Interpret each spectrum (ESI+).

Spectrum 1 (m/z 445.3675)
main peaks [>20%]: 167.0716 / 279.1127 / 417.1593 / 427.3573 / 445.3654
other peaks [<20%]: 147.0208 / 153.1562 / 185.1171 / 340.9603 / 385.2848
The ion is C29H49O3+. RT = 228 s

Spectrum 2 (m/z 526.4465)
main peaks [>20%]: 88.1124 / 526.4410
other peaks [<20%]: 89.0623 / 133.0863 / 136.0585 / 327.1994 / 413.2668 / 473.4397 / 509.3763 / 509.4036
Fragments with one fitting formula: 88.1124 C5H14N+. Formula candidates: C31H60NO5+ 0.17. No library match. RT = 244 s

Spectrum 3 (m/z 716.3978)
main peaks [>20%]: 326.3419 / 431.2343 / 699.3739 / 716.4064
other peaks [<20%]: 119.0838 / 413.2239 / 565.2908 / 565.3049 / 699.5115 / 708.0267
Losses from the precursor: NH3 to 699.3739. Formula candidates: C37H59NNaO11+ 0.19. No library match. RT = 257 s

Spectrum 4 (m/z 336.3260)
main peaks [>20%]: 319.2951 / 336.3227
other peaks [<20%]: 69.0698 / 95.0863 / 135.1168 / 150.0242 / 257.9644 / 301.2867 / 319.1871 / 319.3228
Fragments with one fitting formula: 135.1168 C10H15+, 95.0863 C7H11+, 69.0698 C5H9+. Formula: undetermined. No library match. RT = 261 s

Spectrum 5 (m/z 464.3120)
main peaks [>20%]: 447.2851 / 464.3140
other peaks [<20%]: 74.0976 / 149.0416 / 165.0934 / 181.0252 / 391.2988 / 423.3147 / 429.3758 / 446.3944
Losses from the precursor: NH3 to 447.2851. Fragments with one fitting formula: 74.0976 C4H12N+. Formula candidates: C28H43NNaO3+ 0.08. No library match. RT = 226 s

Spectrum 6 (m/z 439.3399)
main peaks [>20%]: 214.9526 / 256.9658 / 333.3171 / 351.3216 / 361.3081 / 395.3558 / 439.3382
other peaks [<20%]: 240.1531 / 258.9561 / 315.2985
Formula: undetermined. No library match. RT = 244 s

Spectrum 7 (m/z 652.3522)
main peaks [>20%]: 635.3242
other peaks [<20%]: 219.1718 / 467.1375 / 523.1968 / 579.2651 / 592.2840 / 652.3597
Best ion formula, uncertain: C34H56NO7P2+. Confidence 0.57. RT = 230 s.
Assigned peaks: 652.3597 precursor; 635.3242 C34H53O7P2+ loss of NH3; 579.2651 C30H45O7P2+ loss of C4H11N; 467.1375 C22H29O7P2+ loss of C12H27N

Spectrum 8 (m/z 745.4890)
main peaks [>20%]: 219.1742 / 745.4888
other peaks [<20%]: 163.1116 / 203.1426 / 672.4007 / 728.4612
[M+NH4]+ of C44H61N3O6; best candidate, uncertain: CC(C)(C)c1cc(Cn2c(=O)n(Cc3cc(C(C)(C)C)c(O)c(C(C)(C)C)c3)c(=O)n(Cc3cc(C(C)(C)C)c(O)c(C(C)(C)C)c3)c2=O)ccc1O. Class: Benzene and substituted derivatives. Confidence 0.67. RT = 257 s.
Chance of each structure for C44H61N3O6 [M+NH4]+: 0.67 CC(C)(C)c1cc(Cn2c(=O)n(Cc3cc(C(C)(C)C)c(O)c(C(C)(C)C)c3)c(=O)n(Cc3cc(C(C)(C)C)c(O)c(C(C)(C)C)c3)c2=O)ccc1O; 0.33 other
Assigned peaks: 745.4888 precursor; 728.4612 C44H62N3O6+ loss of NH3; 219.1742 C15H23O+; 163.1116 C11H15O+

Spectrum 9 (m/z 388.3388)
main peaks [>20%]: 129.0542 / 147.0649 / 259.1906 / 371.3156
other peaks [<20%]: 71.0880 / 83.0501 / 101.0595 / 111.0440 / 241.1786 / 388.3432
[M+NH4]+ of C22H42O4, probably Di(2-ethylhexyl) adipate, CCCCC(CC)COC(=O)CCCCC(=O)OCC(CC)CCCC. Confidence 0.85. RT = 256 s.
Chance of each structure for C22H42O4 [M+NH4]+: 0.85 Di(2-ethylhexyl) adipate, CCCCC(CC)COC(=O)CCCCC(=O)OCC(CC)CCCC; 0.07 Dioctyl adipate, CCCCCCCCOC(=O)CCCCC(=O)OCCCCCCCC; 0.08 other
Assigned peaks: 388.3432 precursor; 371.3156 C22H43O4+ loss of NH3; 259.1906 C14H27O4+ loss of C8H19N; 147.0649 C6H11O4+; 129.0542 C6H9O3+; 111.0440 C6H7O2+; 101.0595 C5H9O2+

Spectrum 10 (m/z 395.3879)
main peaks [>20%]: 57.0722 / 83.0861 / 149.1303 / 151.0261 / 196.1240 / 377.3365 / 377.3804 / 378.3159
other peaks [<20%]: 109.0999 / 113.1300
Best ion formula, uncertain: C26H51O2+. RT = 226 s

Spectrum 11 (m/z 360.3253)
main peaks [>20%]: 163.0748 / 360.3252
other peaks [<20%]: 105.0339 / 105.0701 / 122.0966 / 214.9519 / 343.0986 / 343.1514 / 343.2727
The ion is C24H42NO+. RT = 240 s

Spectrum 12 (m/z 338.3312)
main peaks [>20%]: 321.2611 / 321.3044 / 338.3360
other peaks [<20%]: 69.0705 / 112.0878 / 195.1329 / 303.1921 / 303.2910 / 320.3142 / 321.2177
Losses from the precursor: NH3 to 321.3044. Fragments with one fitting formula: 69.0705 C5H9+. Formula: undetermined. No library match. RT = 233 s

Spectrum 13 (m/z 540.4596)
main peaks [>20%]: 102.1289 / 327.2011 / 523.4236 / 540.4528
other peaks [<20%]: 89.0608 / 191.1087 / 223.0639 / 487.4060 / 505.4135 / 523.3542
Fragments with one fitting formula: 102.1289 C6H16N+, 89.0608 C4H9O2+. Formula: undetermined. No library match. RT = 245 s

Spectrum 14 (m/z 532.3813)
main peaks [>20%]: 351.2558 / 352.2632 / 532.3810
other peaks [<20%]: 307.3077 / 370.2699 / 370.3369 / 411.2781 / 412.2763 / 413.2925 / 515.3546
Losses from the precursor: NH3 to 515.3546. Formula: undetermined. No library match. RT = 257 s

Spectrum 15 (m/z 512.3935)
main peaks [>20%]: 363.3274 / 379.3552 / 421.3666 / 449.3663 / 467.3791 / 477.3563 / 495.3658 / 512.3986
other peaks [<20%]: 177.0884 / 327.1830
Ion C29H54NO6+, likely [M+NH4]+ of C29H50O6; structure open. Confidence 0.84. RT = 234 s.
Assigned peaks: 512.3986 precursor; 495.3658 C29H51O6+ loss of NH3; 477.3563 C29H49O5+ loss of H2O + NH3; 421.3666 C27H49O3+ loss of C2H5NO3; 379.3552 C25H47O2+ loss of C4H7NO4; 363.3274 C24H43O2+ loss of C5H11NO4

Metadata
Method: reversed phase LC-QTOF
Run type: pooled QC
Data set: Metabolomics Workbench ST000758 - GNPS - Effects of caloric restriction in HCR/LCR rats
